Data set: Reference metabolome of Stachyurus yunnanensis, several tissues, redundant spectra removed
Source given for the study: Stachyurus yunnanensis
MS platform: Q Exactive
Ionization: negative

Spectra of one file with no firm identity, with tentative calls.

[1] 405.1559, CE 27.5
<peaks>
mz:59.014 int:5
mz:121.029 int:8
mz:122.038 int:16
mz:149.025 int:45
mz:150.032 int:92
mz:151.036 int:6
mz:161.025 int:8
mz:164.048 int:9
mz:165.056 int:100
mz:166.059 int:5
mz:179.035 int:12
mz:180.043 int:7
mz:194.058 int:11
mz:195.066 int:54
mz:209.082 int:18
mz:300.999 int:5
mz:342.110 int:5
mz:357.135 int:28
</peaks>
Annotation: [M-H]- of C21H26O8; best candidate, uncertain: COc1cc(C(O)C(CO)Oc2c(OC)cc(C=CCO)cc2OC)ccc1O.
Possible structures for C21H26O8 [M-H]- (probability): COc1cc(C(O)C(CO)Oc2c(OC)cc(C=CCO)cc2OC)ccc1O, p=0.64; COC(=O)CCc1ccc(OC(CO)C(O)c2ccc(O)c(OC)c2)c(OC)c1, p=0.03; other, p=0.33
Peaks: m/z 357.135 C20H21O6- loss of CH4O2; m/z 209.082 C11H13O4-; m/z 195.066 C10H11O4-; m/z 194.058 C10H10O4-•; m/z 179.035 C9H7O4-; m/z 165.056 C9H9O3-; m/z 161.025 C9H5O3-; m/z 150.032 C8H6O3-•; m/z 149.025 C8H5O3-; m/z 122.038 C7H6O2-•; m/z 121.029 C7H5O2-; m/z 59.014 C2H3O2-

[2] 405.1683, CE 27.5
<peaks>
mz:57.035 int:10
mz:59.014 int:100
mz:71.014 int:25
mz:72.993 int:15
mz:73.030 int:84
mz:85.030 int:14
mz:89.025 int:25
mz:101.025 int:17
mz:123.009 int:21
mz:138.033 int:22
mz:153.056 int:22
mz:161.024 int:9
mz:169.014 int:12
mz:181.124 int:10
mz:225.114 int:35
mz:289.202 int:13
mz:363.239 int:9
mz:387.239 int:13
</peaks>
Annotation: Ranked ion formulas (unconfirmed): C18H30O8P- (score 0.69, explains 82%). Top candidate: [M-H]- of C18H31O8P. Under C18H30O8P-: peaks explained: 289.202 C15H29O5-, 225.114 C12H17O4-, 181.124 C11H17O2-, 169.014 C7H5O5-, 161.024 C9H5O3-, 153.056 C8H9O3-, 101.025 C4H5O3-, 89.025 C3H5O3-, 85.030 C4H5O2-, 73.030 C3H5O2-, 72.993 C2HO3-, 71.014 C3H3O2-, 59.014 C2H3O2-, 57.035 C3H5O-.

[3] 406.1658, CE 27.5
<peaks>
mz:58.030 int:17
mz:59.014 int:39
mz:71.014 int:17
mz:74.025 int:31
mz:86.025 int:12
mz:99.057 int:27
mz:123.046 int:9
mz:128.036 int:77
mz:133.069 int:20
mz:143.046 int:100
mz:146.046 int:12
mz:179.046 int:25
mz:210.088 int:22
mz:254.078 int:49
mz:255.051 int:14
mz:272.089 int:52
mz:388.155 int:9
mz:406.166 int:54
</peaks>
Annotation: Tentatively CCCCCC(O)SCC(NC(=O)CCC(N)C(=O)O)C(=O)NCC(=O)O or a related isomer (C16H29N3O7S, [M-H]-). Likely class: Carboxylic acids and derivatives.
Peaks: m/z 406.166 precursor; m/z 388.155 C16H26N3O6S- loss of H2O; m/z 272.089 C10H14N3O6-; m/z 255.051 C11H11O7-; m/z 254.078 C10H12N3O5-; m/z 210.088 C9H12N3O3-; m/z 179.046 C8H7N2O3-; m/z 146.046 C5H8NO4-; m/z 143.046 C5H7N2O3-; m/z 133.069 C6H13OS-; m/z 128.036 C5H6NO3-; m/z 123.046 C7H7O2-; m/z 99.057 C4H7N2O-; m/z 86.025 C3H4NO2-; m/z 74.025 C2H4NO2-; m/z 71.014 C3H3O2-; m/z 59.014 C2H3O2-; m/z 58.030 C2H4NO-

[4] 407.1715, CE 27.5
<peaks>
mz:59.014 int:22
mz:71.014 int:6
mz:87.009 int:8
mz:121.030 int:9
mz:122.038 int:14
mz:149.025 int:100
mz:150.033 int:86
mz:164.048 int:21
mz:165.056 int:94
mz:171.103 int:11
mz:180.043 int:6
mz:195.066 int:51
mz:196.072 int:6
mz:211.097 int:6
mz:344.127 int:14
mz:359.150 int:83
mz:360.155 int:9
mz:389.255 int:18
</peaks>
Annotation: [M-H]- of C21H28O8; best candidate, uncertain: COc1cc(C(O)C(CO)Oc2c(OC)cc(CCCO)cc2OC)ccc1O.
Possible structures for C21H28O8 [M-H]- (probability): COc1cc(C(O)C(CO)Oc2c(OC)cc(CCCO)cc2OC)ccc1O, p=0.52; COc1ccc(C(O)C(CO)Oc2c(OC)cc(C(C)O)cc2OC)cc1OC, p=0.03; other, p=0.45
Peaks: m/z 359.150 C20H23O6- loss of CH4O2; m/z 344.127 C19H20O6-•; m/z 211.097 C11H15O4-; m/z 195.066 C10H11O4-; m/z 171.103 C9H15O3-; m/z 165.056 C9H9O3-; m/z 164.048 C9H8O3-•; m/z 150.033 C8H6O3-•; m/z 149.025 C8H5O3-; m/z 122.038 C7H6O2-•; m/z 121.030 C7H5O2-; m/z 87.009 C3H3O3-; m/z 71.014 C3H3O2-; m/z 59.014 C2H3O2-

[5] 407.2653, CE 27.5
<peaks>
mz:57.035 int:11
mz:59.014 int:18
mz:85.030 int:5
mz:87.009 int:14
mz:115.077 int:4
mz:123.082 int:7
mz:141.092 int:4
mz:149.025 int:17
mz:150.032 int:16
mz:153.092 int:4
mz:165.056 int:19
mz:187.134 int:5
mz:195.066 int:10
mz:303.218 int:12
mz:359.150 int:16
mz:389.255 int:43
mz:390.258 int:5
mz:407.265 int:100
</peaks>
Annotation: Best ion formula, uncertain: C20H39O8-.
Peaks: m/z 407.265 precursor; m/z 389.255 C20H37O7- loss of H2O; m/z 303.218 C16H31O5-; m/z 195.066 C10H11O4-; m/z 187.134 C10H19O3-; m/z 165.056 C9H9O3-; m/z 153.092 C9H13O2-; m/z 150.032 C8H6O3-•; m/z 149.025 C8H5O3-; m/z 141.092 C8H13O2-; m/z 123.082 C8H11O-; m/z 115.077 C6H11O2-; m/z 87.009 C3H3O3-; m/z 85.030 C4H5O2-; m/z 59.014 C2H3O2-; m/z 57.035 C3H5O-

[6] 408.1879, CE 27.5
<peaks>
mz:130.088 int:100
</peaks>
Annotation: Best ion formula, uncertain: C17H30NO10-. Likely class: Carboxylic acids and derivatives.
Peaks: m/z 130.088 C6H12NO2-

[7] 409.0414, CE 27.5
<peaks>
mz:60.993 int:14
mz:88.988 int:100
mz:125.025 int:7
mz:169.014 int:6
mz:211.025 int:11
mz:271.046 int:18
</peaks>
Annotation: Ranked ion formulas (unconfirmed): C17H13O12- (score 0.84, explains 89%); C18H17O7S2- (score 0.11, explains 94%). Top candidate: [M-H]- of C17H14O12. Under C17H13O12-: main product ions: 211.025 C9H7O6-, 169.014 C7H5O5-, 125.025 C6H5O3-, 88.988 C2HO4-, 60.993 CHO3-.

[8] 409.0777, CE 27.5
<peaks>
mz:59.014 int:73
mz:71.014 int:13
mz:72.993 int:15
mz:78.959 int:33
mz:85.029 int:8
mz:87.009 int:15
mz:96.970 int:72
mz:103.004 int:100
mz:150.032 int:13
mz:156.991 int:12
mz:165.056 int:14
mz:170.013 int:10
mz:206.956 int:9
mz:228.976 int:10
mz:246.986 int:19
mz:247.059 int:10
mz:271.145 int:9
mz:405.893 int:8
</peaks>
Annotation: Best ion formula, uncertain: C18H17O11-.
Peaks: m/z 165.056 C9H9O3-; m/z 150.032 C8H6O3-•; m/z 103.004 C3H3O4-; m/z 87.009 C3H3O3-; m/z 85.029 C4H5O2-; m/z 72.993 C2HO3-; m/z 71.014 C3H3O2-; m/z 59.014 C2H3O2-

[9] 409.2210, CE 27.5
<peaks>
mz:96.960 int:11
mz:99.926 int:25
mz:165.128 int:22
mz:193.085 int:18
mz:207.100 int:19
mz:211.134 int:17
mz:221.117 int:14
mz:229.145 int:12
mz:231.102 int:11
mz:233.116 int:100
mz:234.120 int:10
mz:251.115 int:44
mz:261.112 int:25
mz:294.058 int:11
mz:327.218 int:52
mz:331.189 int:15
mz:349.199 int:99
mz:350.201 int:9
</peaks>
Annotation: Neutral losses: C2H4O2 to 349.199.

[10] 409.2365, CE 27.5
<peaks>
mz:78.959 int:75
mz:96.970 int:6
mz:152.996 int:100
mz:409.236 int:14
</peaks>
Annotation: Likely the lipid LPA 16:0 (C19H39O7P, [M-H]-).
Peaks: m/z 409.236 precursor; m/z 152.996 C3H6O5P-; m/z 96.970 H2O4P-; m/z 78.959 O3P-

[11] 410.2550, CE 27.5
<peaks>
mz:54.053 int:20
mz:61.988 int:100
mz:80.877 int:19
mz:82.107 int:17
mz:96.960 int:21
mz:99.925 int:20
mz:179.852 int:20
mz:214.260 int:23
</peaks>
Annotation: Best ion formula, uncertain: C22H36NO6-. Some main peaks are unassigned, so the spectrum may be mixed.

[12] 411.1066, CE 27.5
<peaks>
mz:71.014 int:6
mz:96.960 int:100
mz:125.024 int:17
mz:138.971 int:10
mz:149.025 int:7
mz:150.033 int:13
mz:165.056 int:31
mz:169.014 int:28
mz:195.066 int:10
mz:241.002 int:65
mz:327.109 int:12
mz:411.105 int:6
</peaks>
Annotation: Fragments with one fitting formula: 125.024 C6H5O3-, 71.014 C3H3O2-.

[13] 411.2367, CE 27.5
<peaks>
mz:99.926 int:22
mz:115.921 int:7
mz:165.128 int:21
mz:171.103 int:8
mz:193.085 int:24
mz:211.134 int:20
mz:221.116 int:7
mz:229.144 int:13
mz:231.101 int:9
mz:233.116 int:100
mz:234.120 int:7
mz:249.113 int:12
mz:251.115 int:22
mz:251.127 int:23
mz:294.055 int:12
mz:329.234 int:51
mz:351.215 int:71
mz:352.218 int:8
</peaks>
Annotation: Neutral losses: C2H4O2 to 351.215. Fragments with one fitting formula: 171.103 C9H15O3-, 165.128 C11H17O-.

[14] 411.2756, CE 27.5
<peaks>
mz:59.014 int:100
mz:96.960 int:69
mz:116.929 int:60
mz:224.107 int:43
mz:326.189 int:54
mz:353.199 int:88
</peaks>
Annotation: Best ion formula, uncertain: C23H39O6-.

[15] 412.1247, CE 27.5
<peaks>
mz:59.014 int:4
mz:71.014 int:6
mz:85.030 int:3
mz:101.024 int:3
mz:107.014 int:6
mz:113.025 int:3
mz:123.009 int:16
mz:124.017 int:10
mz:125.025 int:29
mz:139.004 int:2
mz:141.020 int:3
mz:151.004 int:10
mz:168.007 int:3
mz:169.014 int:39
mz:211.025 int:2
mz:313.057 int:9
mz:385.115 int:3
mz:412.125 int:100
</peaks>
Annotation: Tentatively CCC(C)(C#N)OC1OC(COC(=O)c2cc(O)c(O)c(O)c2)C(O)C(O)C1O or a related isomer (C18H23NO10, [M-H]-). Likely class: Organooxygen compounds.
Peaks: m/z 412.125 precursor; m/z 385.115 C17H21O10- loss of HCN; m/z 313.057 C13H13O9- loss of C5H9NO; m/z 211.025 C9H7O6-; m/z 169.014 C7H5O5-; m/z 141.020 C6H5O4-; m/z 125.025 C6H5O3-; m/z 124.017 C6H4O3-•; m/z 113.025 C5H5O3-; m/z 101.024 C4H5O3-; m/z 85.030 C4H5O2-; m/z 71.014 C3H3O2-; m/z 59.014 C2H3O2-

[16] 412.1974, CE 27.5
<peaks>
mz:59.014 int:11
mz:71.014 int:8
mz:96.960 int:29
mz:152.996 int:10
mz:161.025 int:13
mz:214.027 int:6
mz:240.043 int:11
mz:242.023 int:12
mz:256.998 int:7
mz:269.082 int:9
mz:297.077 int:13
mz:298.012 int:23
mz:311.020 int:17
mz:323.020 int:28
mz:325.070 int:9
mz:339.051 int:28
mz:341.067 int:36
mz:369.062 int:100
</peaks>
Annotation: Fragments with one fitting formula: 71.014 C3H3O2-, 59.014 C2H3O2-.

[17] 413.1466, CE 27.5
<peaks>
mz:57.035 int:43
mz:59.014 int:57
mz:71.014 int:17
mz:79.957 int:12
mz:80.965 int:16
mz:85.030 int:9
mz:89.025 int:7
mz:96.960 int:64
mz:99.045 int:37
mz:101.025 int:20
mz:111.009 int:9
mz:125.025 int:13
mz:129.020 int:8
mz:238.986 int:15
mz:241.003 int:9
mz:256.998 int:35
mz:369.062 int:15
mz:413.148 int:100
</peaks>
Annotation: Fragments with one fitting formula: 129.020 C5H5O4-, 125.025 C6H5O3-, 111.009 C5H3O3-, 101.025 C4H5O3-, 99.045 C5H7O2-, 89.025 C3H5O3-, 85.030 C4H5O2-, 71.014 C3H3O2-, 59.014 C2H3O2-, 57.035 C3H5O-.

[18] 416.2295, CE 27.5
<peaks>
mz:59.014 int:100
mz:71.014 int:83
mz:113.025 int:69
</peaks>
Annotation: Ion C20H34NO8-, likely [M-H]- of C20H35NO8; structure open.
Peaks: m/z 113.025 C5H5O3-; m/z 71.014 C3H3O2-; m/z 59.014 C2H3O2-

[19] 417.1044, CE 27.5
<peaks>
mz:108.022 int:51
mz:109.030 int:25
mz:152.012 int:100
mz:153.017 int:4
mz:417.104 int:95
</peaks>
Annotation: Tentatively O=C(O)c1cc(OC2OCC(O)C(O)C2OC2OCC(O)(CO)C2O)ccc1O or a related isomer (C17H22O12, [M-H]-). Likely class: Organooxygen compounds.
Possible structures for C17H22O12 [M-H]- (probability): O=C(O)c1cc(OC2OCC(O)C(O)C2OC2OCC(O)(CO)C2O)ccc1O, p=0.30; other, p=0.70
Peaks: m/z 417.104 precursor; m/z 152.012 C7H4O4-•; m/z 109.030 C6H5O2-; m/z 108.022 C6H4O2-•

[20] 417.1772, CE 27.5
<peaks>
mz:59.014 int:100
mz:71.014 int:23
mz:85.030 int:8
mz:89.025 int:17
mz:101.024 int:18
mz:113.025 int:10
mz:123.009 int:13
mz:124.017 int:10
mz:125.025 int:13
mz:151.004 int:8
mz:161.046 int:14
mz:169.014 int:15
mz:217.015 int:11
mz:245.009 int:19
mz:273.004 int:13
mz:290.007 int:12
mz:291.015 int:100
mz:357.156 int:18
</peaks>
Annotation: Best ion formula, uncertain: C19H29O10-.
Peaks: m/z 357.156 C17H25O8- loss of C2H4O2; m/z 169.014 C7H5O5-; m/z 161.046 C6H9O5-; m/z 125.025 C6H5O3-; m/z 113.025 C5H5O3-; m/z 101.024 C4H5O3-; m/z 89.025 C3H5O3-; m/z 85.030 C4H5O2-; m/z 71.014 C3H3O2-; m/z 59.014 C2H3O2-

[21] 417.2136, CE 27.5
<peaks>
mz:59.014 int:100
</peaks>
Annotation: Fragments with one fitting formula: 59.014 C2H3O2-. Ranked ion formulas (unconfirmed): C21H29N4O5- (score 0.29, explains 100%).

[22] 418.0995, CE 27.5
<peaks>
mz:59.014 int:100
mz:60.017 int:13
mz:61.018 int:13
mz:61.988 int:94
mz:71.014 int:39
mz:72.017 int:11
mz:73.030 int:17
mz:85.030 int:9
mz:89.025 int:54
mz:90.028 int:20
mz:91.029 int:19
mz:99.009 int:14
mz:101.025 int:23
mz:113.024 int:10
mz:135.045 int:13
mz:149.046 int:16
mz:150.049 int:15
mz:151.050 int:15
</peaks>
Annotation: Best ion formula, uncertain: C16H20NO12-.
Peaks: m/z 149.046 C5H9O5-; m/z 135.045 C8H7O2-; m/z 113.024 C5H5O3-; m/z 101.025 C4H5O3-; m/z 99.009 C4H3O3-; m/z 89.025 C3H5O3-; m/z 85.030 C4H5O2-; m/z 73.030 C3H5O2-; m/z 71.014 C3H3O2-; m/z 59.014 C2H3O2-

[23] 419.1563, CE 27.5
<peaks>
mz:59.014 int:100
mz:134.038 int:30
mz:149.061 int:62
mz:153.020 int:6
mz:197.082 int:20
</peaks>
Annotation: Ion C18H27O11-, likely [M+CH3COO]- of C16H24O9; structure open.
Possible structures for C16H24O9 [M+CH3COO]- (probability): COc1cc(C(O)CCO)ccc1OC1OC(CO)C(O)C(O)C1O (in silico), p=0.15; other, p=0.85
Peaks: m/z 197.082 C10H13O4-; m/z 153.020 C7H5O4-; m/z 149.061 C9H9O2-; m/z 134.038 C8H6O2-•; m/z 59.014 C2H3O2-

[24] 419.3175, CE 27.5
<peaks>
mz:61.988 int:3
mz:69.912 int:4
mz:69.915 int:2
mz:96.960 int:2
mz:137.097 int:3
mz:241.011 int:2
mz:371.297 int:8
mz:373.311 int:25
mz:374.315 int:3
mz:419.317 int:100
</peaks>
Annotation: Neutral losses: CH2O2 to 373.311. Ranked ion formulas (unconfirmed): C26H43O4- (score 0.86, explains 50%). Under C26H43O4-: assigned ions: 373.311 C25H41O2-, 371.297 C25H39O2-, 137.097 C9H13O-.

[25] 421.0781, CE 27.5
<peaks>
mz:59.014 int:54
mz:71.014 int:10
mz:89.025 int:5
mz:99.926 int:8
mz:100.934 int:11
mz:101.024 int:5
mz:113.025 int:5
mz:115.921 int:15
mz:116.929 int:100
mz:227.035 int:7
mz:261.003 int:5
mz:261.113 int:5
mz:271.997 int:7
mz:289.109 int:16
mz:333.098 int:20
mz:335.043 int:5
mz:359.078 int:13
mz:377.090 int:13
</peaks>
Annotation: Fragments with one fitting formula: 101.024 C4H5O3-, 89.025 C3H5O3-, 71.014 C3H3O2-, 59.014 C2H3O2-.
